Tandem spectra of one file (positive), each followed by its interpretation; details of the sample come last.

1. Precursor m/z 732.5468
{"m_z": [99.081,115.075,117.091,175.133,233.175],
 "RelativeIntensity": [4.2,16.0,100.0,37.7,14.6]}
[M+NH4]+ of C36H74O13, probably PPG (12), CC(O)COC(C)COC(C)COC(C)COC(C)COC(C)COC(C)COC(C)COC(C)COC(C)COC(C)COC(C)CO. Class: Organooxygen compounds. Confidence 0.89. It comes off at 9.8 min.
Peak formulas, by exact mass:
99.081 C6H11O+
115.075 C6H11O2+
117.091 C6H13O2+
175.133 C9H19O3+
233.175 C12H25O4+
Possible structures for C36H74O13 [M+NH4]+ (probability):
PPG (12), CC(O)COC(C)COC(C)COC(C)COC(C)COC(C)COC(C)COC(C)COC(C)COC(C)COC(C)COC(C)CO 0.89
other 0.11

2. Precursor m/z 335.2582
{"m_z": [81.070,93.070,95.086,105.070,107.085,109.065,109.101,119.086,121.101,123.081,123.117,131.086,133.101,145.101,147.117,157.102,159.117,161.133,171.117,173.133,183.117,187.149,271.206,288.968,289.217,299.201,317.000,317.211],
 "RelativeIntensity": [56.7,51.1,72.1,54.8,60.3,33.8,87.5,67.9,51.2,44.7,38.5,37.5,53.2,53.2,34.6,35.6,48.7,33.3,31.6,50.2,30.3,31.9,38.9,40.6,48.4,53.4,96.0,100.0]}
Ion formula C21H35O3+; adduct and structure open. Confidence 0.97. It comes off at 9.9 min.
Peak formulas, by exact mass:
81.070 C6H9+
93.070 C7H9+
95.086 C7H11+
105.070 C8H9+
107.085 C8H11+
109.065 C7H9O+
109.101 C8H13+
119.086 C9H11+
121.101 C9H13+
123.081 C8H11O+
123.117 C9H15+
131.086 C10H11+
133.101 C10H13+
147.117 C11H15+
157.102 C12H13+
159.117 C12H15+
161.133 C12H17+
171.117 C13H15+
173.133 C13H17+
183.117 C14H15+
187.149 C14H19+
271.206 C19H27O+
289.217 C19H29O2+

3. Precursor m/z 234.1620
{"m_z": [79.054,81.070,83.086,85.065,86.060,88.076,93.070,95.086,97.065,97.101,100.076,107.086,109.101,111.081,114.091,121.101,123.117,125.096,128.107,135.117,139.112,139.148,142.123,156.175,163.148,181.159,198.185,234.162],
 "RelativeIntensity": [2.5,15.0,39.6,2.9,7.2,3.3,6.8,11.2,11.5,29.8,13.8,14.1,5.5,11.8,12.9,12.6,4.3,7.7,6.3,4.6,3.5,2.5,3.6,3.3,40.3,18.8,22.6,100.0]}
Tentative composition C12H25ClNO+. Confidence 0.79. It comes off at 9.8 min.
Peak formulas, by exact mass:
79.054 C6H7+
81.070 C6H9+
83.086 C6H11+
85.065 C5H9O+
86.060 C4H8NO+
88.076 C4H10NO+
93.070 C7H9+
95.086 C7H11+
97.065 C6H9O+
97.101 C7H13+
100.076 C5H10NO+
107.086 C8H11+
109.101 C8H13+
111.081 C7H11O+
114.091 C6H12NO+
121.101 C9H13+
123.117 C9H15+
125.096 C8H13O+
128.107 C7H14NO+
139.148 C10H19+
142.123 C8H16NO+
156.175 C10H22N+
198.185 C12H24NO+
234.162 C12H25ClNO+ (precursor)

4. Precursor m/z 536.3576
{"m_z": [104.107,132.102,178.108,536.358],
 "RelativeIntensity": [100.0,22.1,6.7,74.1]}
Tentatively LDGCC 20:5, CCC=CCC=CCC=CCC=CCC=CCCCC(=O)OCC(O)COC(OCC[N+](C)(C)C)C(=O)[O-] or a related isomer (C30H49NO7, [M+H]+). This scan alone may not settle the call. Confidence 0.69. It comes off at 9.8 min.
Peak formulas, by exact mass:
104.107 C5H14NO+
132.102 C6H14NO2+
178.108 C7H16NO4+
536.358 C30H50NO7+ (precursor)

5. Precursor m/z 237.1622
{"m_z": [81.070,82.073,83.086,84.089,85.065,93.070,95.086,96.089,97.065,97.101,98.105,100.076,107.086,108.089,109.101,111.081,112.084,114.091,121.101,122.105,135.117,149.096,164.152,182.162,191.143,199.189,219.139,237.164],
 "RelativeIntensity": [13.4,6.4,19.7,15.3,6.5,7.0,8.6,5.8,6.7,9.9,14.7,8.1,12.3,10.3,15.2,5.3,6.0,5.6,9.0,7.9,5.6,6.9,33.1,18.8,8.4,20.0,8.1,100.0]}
By mass alone: 135.117 C10H15+, 121.101 C9H13+, 109.101 C8H13+, 107.086 C8H11+, 97.101 C7H13+, 95.086 C7H11+, 93.070 C7H9+, 83.086 C6H11+, 81.070 C6H9+. It comes off at 9.8 min.

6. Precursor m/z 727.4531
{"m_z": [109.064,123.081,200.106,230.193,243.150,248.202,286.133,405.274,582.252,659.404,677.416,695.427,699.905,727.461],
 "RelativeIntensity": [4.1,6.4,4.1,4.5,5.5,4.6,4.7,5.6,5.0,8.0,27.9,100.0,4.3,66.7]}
Precursor loses CH4O to 695.427. By mass alone: 123.081 C8H11O+. It comes off at 9.9 min.

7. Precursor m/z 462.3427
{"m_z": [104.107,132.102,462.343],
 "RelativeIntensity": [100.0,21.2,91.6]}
Tentatively LDGCC 14:0, CCCCCCCCCCCCCC(=O)OCC(O)COC(OCC[N+](C)(C)C)C(=O)[O-] or a related isomer (C24H47NO7, [M+H]+). Confidence 0.63. It comes off at 9.9 min.
Peak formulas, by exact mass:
104.107 C5H14NO+
132.102 C6H14NO2+
462.343 C24H48NO7+ (precursor)
Possible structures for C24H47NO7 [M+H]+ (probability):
LDGCC 14:0, CCCCCCCCCCCCCC(=O)OCC(O)COC(OCC[N+](C)(C)C)C(=O)[O-] 0.63
other 0.37

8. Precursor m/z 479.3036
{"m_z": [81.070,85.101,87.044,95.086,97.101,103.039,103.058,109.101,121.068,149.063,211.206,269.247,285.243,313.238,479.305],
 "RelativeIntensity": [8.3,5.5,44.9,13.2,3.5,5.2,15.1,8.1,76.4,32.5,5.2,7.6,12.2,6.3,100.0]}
Ranked ion formulas (unconfirmed): C24H47O7S+, score 0.76. The first would be C24H46O7S as [M+H]+. Assuming C24H47O7S+: assigned ions: 313.238 C18H33O4+, 285.243 C17H33O3+, 269.247 C17H33O2+, 211.206 C14H27O+, 149.063 C6H13O2S+, 121.068 C5H13OS+, 109.101 C8H13+, 103.058 C5H11S+, 103.039 C4H7O3+, 97.101 C7H13+, 95.086 C7H11+, 87.044 C4H7O2+, 85.101 C6H13+, 81.070 C6H9+. It comes off at 9.9 min.

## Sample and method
Source given for the study: environmental samples
Acquired on: Q Exactive
Study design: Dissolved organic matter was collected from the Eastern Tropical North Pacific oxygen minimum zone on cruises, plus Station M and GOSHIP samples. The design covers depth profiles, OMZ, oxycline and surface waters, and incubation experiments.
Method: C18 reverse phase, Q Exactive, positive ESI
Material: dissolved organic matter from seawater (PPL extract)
Extract: solid phase extraction (PPL), methanol
Project: Lab ETNP 2017 and 2018
Keywords: DOM, marine metabolomes
